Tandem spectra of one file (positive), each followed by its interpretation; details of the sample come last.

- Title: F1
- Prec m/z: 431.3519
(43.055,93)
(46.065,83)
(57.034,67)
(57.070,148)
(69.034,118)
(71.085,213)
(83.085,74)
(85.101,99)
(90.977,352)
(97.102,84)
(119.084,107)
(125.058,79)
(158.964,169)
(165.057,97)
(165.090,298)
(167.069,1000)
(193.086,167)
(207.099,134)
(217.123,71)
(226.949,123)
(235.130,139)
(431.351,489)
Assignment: Low-mass fragments fit 85.101 C6H13+, 83.085 C6H11+, 71.085 C5H11+, 69.034 C4H5O+, 57.070 C4H9+, 46.065 C2H8N+. No formula scored well. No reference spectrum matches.

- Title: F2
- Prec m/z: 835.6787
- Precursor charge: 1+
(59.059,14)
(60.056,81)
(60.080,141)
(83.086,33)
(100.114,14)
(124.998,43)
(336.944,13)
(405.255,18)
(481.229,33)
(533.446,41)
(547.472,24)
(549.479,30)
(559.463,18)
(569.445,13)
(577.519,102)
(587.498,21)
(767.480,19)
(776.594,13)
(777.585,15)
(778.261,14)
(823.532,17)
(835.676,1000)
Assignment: Low-mass fragments fit 83.086 C6H11+, 60.080 C3H10N+. No formula scored well. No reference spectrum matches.

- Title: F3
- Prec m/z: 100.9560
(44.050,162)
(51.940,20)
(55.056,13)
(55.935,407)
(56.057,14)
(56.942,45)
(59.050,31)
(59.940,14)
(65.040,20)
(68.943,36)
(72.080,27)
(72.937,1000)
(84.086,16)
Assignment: Reads as inorganic or metal-containing ion. (p = 0.80).

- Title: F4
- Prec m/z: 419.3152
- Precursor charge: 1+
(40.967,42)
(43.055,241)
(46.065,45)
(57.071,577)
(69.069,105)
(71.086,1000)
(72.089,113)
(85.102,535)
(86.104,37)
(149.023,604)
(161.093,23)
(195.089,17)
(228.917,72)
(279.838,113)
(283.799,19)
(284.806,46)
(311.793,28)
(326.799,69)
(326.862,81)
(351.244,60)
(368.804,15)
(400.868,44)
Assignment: Best ion formula, uncertain: C26H43O4+. This spectrum alone may not be enough to confirm it. (p = 0.62).
Peaks: 43.055: C3H7+; 57.071: C4H9+; 69.069: C5H9+; 71.086: C5H11+; 85.102: C6H13+; 149.023: C8H5O3+

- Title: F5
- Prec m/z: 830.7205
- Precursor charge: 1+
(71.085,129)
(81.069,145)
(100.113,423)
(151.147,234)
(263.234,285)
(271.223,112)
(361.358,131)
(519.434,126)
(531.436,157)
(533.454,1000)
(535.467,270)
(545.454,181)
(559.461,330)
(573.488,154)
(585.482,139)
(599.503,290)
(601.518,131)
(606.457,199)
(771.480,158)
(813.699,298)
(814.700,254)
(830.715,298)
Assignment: Ion formula C52H96NO6+; adduct and structure open.

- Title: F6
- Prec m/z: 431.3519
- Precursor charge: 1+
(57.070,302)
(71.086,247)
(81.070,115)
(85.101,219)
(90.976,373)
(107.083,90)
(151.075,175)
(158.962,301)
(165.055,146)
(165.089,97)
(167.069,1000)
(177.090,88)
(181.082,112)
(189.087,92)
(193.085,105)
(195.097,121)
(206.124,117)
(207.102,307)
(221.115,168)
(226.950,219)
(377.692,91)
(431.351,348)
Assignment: Low-mass fragments fit 85.101 C6H13+, 81.070 C6H9+, 57.070 C4H9+. No formula scored well. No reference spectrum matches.

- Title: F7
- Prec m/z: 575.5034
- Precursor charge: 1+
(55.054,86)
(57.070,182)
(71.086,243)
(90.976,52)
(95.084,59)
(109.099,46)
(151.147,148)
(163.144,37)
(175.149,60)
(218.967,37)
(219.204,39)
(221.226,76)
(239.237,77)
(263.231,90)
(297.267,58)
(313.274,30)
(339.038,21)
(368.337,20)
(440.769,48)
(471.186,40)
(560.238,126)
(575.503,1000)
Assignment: Best ion formula, uncertain: C37H67O4+. (p = 0.59).
Peaks: 55.054: C4H7+; 57.070: C4H9+; 71.086: C5H11+; 151.147: C11H19+; 221.226: C16H29+; 239.237: C16H31O+; 313.274: C19H37O3+; 575.503: precursor

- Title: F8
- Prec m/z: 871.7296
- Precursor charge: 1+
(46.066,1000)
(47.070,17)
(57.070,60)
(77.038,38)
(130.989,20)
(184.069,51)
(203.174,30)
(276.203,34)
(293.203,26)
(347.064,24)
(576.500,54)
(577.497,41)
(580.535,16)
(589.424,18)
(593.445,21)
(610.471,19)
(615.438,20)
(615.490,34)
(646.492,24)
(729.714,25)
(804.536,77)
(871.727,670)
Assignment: Low-mass fragments fit 57.070 C4H9+, 46.066 C2H8N+. No formula scored well. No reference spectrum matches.

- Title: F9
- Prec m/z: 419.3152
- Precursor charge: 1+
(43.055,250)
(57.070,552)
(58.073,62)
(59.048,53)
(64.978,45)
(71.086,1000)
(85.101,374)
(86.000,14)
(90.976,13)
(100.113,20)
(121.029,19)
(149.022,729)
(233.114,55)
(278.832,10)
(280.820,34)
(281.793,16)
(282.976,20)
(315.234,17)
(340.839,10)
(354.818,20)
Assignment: Best ion formula, uncertain: C26H43O4+. This spectrum alone may not be enough to confirm it. (p = 0.64).
Peaks: 57.070: C4H9+; 59.048: C3H7O+; 71.086: C5H11+; 85.101: C6H13+

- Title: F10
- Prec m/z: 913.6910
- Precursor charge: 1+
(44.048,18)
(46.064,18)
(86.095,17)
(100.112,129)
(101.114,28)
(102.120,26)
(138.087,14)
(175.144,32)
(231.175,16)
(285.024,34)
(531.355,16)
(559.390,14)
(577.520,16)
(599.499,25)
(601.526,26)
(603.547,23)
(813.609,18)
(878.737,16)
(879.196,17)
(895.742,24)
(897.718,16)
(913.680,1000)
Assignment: Low-mass fragments fit 100.112 C6H14N+, 46.064 C2H8N+. No formula scored well. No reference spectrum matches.

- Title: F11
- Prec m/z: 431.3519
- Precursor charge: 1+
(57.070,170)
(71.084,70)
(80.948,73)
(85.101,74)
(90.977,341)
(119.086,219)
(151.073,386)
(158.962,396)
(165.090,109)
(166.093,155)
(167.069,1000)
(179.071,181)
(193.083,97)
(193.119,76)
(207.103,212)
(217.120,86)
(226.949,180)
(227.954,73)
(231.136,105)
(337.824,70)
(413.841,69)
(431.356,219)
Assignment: Low-mass fragments fit 119.086 C9H11+, 85.101 C6H13+, 57.070 C4H9+. No formula scored well. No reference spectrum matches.

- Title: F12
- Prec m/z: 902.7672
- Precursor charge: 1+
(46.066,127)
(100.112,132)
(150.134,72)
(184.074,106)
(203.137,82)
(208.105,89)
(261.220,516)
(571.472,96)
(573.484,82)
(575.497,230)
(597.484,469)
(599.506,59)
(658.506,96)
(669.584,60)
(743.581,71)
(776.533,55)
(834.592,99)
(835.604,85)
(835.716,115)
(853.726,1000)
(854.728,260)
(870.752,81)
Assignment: Low-mass fragments fit 100.112 C6H14N+, 46.066 C2H8N+. No formula scored well. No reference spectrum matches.

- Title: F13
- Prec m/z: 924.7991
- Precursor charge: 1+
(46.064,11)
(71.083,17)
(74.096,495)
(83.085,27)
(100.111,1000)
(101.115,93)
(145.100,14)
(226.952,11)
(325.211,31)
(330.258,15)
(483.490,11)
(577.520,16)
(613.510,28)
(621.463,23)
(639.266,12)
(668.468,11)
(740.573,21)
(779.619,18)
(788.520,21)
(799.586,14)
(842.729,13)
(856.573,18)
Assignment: Low-mass fragments fit 100.111 C6H14N+, 74.096 C4H12N+. No formula scored well. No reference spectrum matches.

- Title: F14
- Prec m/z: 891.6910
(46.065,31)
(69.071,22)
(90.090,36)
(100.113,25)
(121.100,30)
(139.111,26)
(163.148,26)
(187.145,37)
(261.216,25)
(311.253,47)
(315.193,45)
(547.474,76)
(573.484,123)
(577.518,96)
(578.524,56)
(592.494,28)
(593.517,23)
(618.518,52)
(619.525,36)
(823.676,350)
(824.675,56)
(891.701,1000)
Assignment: Low-mass fragments fit 163.148 C12H19+, 139.111 C9H15O+, 46.065 C2H8N+. No formula scored well. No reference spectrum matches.

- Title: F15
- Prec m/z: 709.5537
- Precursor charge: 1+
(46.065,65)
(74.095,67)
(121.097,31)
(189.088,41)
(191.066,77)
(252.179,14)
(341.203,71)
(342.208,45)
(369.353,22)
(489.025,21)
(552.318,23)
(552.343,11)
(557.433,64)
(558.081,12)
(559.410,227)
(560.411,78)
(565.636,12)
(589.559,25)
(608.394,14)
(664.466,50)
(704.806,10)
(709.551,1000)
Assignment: Low-mass fragments fit 121.097 C4H13N2O2+, 46.065 C2H8N+. No formula scored well. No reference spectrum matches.

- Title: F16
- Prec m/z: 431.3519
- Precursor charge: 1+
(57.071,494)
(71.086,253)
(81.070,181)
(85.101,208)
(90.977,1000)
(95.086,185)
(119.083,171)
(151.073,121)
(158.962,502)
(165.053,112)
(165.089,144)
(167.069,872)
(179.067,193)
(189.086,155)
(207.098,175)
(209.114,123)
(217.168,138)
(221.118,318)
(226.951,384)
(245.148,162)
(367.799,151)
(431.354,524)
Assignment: Low-mass fragments fit 95.086 C7H11+, 85.101 C6H13+, 81.070 C6H9+, 71.086 C5H11+. No formula scored well. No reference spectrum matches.

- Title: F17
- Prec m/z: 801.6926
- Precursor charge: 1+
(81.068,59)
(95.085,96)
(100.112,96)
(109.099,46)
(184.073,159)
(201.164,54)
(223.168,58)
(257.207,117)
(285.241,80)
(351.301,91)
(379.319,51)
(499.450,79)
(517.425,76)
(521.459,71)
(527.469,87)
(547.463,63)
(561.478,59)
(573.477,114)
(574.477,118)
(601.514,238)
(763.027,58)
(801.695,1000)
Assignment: Low-mass fragments fit 100.112 C6H14N+, 95.085 C7H11+. No formula scored well. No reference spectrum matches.

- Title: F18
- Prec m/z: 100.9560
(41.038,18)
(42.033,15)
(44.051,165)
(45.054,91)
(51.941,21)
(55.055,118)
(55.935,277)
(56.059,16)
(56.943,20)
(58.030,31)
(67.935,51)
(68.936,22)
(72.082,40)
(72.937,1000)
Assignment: Reads as inorganic or metal-containing ion. (p = 0.80).

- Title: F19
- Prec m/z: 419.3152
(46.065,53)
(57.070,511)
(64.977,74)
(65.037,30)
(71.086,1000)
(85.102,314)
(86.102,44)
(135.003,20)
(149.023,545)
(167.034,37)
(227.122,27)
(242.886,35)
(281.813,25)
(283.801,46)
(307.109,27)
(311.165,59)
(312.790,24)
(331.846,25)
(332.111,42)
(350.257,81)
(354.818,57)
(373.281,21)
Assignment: Ranked ion formulas (unconfirmed): C26H43O4+ (42% of fragment height). Top candidate: [M+H]+ of C26H42O4. Assuming C26H43O4+: main product ions: 149.023 C8H5O3+, 85.102 C6H13+, 71.086 C5H11+, 57.070 C4H9+. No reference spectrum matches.

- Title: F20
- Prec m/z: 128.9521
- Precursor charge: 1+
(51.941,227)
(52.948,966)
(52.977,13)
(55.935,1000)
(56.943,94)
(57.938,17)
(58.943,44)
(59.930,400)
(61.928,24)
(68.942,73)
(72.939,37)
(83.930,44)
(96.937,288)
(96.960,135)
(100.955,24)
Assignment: Reads as inorganic or metal-containing ion. (p = 0.80).

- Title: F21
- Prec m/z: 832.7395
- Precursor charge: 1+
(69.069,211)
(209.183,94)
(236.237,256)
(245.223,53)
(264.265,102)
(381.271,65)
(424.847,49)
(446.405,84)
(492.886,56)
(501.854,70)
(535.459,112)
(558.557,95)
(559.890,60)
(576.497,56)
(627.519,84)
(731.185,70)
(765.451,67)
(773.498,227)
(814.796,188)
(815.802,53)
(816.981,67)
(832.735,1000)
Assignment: Best ion formula, uncertain: C52H98NO6+.

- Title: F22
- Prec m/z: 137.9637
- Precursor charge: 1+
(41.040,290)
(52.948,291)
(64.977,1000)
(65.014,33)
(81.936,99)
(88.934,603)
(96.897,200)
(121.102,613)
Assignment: Reads as inorganic or metal-containing ion. (p = 0.65).

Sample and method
Organism or sample type: Homo sapiens
MS platform: 6545 Q-TOF LC/MS
Dataset: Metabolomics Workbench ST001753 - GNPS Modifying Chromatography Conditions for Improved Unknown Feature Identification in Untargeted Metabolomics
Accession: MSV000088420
